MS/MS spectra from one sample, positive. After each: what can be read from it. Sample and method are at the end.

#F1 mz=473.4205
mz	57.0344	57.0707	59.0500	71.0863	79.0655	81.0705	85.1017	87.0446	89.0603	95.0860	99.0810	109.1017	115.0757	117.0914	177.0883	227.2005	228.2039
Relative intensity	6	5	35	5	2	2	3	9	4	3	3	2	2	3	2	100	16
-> By mass alone: 87.0446 C4H7O2+, 59.0500 C3H7O+, 57.0344 C3H5O+. Formula: undetermined. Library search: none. tR 50.6 min.

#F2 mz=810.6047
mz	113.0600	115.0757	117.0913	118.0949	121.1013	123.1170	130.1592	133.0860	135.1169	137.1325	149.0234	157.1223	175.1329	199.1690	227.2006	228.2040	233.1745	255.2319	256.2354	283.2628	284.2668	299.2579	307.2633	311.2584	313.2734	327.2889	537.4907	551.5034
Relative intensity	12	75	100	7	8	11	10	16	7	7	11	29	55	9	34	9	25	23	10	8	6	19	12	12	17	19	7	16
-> By mass alone: 137.1325 C10H17+, 135.1169 C10H15+, 130.1592 C8H20N+, 123.1170 C9H15+, 121.1013 C9H13+, 117.0913 C6H13O2+, 115.0757 C6H11O2+, 113.0600 C6H9O2+. Formula: undetermined. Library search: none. tR 50.6 min.

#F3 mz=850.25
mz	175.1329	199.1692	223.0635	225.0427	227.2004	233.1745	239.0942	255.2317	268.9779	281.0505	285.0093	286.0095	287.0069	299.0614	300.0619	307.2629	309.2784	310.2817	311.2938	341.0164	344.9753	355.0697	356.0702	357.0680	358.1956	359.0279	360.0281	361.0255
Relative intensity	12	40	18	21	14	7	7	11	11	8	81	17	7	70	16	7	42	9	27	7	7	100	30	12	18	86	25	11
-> Likely siloxane background ion. Estimated probability 0.95. tR 50.7 min.

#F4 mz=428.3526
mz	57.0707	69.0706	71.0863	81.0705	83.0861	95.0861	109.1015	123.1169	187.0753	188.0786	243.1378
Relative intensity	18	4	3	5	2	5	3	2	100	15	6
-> By mass alone: 81.0705 C6H9+, 57.0707 C4H9+. Formula: undetermined. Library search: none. tR 50.7 min.

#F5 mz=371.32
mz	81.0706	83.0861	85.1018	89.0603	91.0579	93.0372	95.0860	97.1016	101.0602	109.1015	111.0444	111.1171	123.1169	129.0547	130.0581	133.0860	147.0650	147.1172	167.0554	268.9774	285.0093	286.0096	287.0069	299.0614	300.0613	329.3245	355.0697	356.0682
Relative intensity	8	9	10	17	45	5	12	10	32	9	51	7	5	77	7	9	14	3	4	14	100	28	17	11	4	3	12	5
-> Likely siloxane background ion. Estimated probability 0.95. tR 50.7 min.

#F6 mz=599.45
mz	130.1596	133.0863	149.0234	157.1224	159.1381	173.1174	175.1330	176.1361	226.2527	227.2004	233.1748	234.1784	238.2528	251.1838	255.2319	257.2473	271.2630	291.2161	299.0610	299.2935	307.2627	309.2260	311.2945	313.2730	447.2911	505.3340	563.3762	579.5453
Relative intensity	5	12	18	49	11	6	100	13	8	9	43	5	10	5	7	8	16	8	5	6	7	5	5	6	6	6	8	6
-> By mass alone: 130.1596 C8H20N+. Formula: undetermined. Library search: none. tR 50.7 min.

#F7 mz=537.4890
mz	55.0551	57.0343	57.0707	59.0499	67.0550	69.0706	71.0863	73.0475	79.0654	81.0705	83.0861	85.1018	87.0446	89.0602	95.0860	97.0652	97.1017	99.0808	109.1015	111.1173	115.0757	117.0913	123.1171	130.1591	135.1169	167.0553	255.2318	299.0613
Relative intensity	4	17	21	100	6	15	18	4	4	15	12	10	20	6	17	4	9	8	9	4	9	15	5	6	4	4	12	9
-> By mass alone: 95.0860 C7H11+, 87.0446 C4H7O2+, 81.0705 C6H9+, 71.0863 C5H11+, 69.0706 C5H9+, 59.0499 C3H7O+, 57.0707 C4H9+, 57.0343 C3H5O+. Formula: undetermined. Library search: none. tR 50.7 min.

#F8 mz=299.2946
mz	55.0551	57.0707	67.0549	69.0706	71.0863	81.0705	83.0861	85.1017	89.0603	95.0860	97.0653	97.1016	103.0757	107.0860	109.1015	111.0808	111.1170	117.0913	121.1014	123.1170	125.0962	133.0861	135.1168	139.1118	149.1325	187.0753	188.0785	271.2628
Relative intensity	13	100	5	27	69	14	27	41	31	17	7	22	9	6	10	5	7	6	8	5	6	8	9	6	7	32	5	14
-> By mass alone: 97.1016 C7H13+, 95.0860 C7H11+, 89.0603 C4H9O2+, 85.1017 C6H13+, 83.0861 C6H11+, 71.0863 C5H11+, 69.0706 C5H9+, 57.0707 C4H9+. Commonly read as 89.0603 (polyethylene glycol unit), though other structures fit. Formula: undetermined. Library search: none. tR 50.7 min.

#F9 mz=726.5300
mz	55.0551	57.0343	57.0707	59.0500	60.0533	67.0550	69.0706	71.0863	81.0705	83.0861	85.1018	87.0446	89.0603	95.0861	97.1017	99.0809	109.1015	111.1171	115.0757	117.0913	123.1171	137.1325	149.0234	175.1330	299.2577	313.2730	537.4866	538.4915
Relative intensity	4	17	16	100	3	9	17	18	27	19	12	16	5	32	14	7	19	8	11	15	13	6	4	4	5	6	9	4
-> By mass alone: 109.1015 C8H13+, 95.0861 C7H11+, 83.0861 C6H11+, 81.0705 C6H9+, 71.0863 C5H11+, 69.0706 C5H9+, 59.0500 C3H7O+, 57.0343 C3H5O+. Formula: undetermined. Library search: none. tR 50.7 min.

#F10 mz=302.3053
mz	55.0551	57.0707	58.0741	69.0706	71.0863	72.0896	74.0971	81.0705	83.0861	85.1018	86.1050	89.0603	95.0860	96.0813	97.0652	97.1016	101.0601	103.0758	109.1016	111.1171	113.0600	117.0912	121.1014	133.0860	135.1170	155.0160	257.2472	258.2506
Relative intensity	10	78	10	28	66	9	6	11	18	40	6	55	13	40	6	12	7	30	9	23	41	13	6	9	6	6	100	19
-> By mass alone: 103.0758 C5H11O2+, 96.0813 C6H10N+, 89.0603 C4H9O2+, 85.1018 C6H13+, 83.0861 C6H11+, 71.0863 C5H11+, 69.0706 C5H9+, 57.0707 C4H9+. Commonly read as 89.0603 (polyethylene glycol unit), though other structures fit. Formula: undetermined. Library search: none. tR 50.7 min.

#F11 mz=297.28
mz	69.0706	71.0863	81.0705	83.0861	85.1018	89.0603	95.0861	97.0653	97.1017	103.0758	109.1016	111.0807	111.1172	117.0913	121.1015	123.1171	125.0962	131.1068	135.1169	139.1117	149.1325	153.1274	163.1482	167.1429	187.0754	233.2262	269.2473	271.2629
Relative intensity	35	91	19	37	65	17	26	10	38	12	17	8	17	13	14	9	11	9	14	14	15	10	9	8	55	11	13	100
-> By mass alone: 111.1172 C8H15+, 97.1017 C7H13+, 95.0861 C7H11+, 85.1018 C6H13+, 83.0861 C6H11+, 81.0705 C6H9+, 71.0863 C5H11+, 69.0706 C5H9+. Formula: undetermined. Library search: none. tR 50.7 min.

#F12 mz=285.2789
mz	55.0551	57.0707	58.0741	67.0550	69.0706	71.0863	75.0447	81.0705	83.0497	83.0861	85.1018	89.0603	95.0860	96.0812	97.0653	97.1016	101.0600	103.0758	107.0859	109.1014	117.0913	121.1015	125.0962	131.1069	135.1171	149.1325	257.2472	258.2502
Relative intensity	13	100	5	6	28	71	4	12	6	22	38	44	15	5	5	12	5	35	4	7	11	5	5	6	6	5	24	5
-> By mass alone: 103.0758 C5H11O2+, 89.0603 C4H9O2+, 85.1018 C6H13+, 83.0861 C6H11+, 71.0863 C5H11+, 69.0706 C5H9+, 57.0707 C4H9+, 55.0551 C4H7+. Commonly read as 89.0603 (polyethylene glycol unit), though other structures fit. Formula: undetermined. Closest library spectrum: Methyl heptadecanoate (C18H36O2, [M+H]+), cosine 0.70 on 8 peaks; too weak to name it. tR 50.8 min.

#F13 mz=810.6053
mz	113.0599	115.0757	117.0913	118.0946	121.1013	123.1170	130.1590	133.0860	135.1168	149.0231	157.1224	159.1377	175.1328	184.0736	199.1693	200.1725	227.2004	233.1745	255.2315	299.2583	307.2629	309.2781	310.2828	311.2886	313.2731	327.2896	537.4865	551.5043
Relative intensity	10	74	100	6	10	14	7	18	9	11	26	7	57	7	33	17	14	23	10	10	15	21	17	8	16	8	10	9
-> By mass alone: 135.1168 C10H15+, 130.1590 C8H20N+, 123.1170 C9H15+, 121.1013 C9H13+, 117.0913 C6H13O2+, 115.0757 C6H11O2+, 113.0599 C6H9O2+. Formula: undetermined. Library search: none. tR 50.8 min.

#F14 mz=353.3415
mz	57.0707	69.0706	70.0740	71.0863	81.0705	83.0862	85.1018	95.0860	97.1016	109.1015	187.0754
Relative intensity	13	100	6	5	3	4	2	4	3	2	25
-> By mass alone: 69.0706 C5H9+, 57.0707 C4H9+. Formula: undetermined. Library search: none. tR 50.8 min.

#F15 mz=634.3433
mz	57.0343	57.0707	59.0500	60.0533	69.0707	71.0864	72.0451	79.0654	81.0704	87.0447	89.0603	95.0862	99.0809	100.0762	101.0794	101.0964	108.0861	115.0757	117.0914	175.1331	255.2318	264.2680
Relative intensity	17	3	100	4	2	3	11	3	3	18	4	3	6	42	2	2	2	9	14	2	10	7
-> By mass alone: 117.0914 C6H13O2+, 115.0757 C6H11O2+, 100.0762 C5H10NO+, 99.0809 C6H11O+, 87.0447 C4H7O2+, 72.0451 C3H6NO+, 59.0500 C3H7O+, 57.0343 C3H5O+. Formula: undetermined. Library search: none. tR 50.8 min.

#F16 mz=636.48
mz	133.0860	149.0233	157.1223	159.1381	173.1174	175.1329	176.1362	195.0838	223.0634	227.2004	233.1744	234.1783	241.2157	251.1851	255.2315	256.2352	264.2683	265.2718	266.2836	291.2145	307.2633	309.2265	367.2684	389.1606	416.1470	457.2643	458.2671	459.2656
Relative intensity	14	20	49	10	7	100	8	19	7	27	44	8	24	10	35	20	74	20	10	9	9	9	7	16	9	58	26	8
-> Formula: undetermined. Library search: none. tR 50.8 min.

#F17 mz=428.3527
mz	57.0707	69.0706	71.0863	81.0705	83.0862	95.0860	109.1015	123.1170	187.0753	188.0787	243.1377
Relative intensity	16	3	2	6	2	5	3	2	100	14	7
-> By mass alone: 81.0705 C6H9+, 57.0707 C4H9+. Formula: undetermined. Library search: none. tR 50.8 min.

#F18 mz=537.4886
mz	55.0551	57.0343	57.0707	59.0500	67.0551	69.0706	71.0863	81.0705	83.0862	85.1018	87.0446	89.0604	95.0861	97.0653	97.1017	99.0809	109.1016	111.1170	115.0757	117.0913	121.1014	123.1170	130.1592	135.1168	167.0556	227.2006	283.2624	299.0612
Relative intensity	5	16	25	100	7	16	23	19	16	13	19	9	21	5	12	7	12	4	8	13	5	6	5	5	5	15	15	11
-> By mass alone: 95.0861 C7H11+, 87.0446 C4H7O2+, 83.0862 C6H11+, 81.0705 C6H9+, 71.0863 C5H11+, 59.0500 C3H7O+, 57.0707 C4H9+, 57.0343 C3H5O+. Formula: undetermined. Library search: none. tR 50.9 min.

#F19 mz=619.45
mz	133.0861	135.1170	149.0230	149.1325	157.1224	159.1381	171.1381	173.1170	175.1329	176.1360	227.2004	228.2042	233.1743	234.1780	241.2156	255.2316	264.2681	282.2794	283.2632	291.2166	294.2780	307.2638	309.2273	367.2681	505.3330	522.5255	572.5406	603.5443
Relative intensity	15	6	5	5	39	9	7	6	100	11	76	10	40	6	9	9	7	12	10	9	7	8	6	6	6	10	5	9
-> By mass alone: 149.1325 C11H17+, 135.1170 C10H15+. Formula: undetermined. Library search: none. tR 50.9 min.

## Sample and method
Sample origin: Theonella swinhoei
MS platform: Q Exactive
Preparation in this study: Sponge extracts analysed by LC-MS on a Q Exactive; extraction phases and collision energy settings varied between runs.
Data set: Theonella swinhoei (white chemotype)
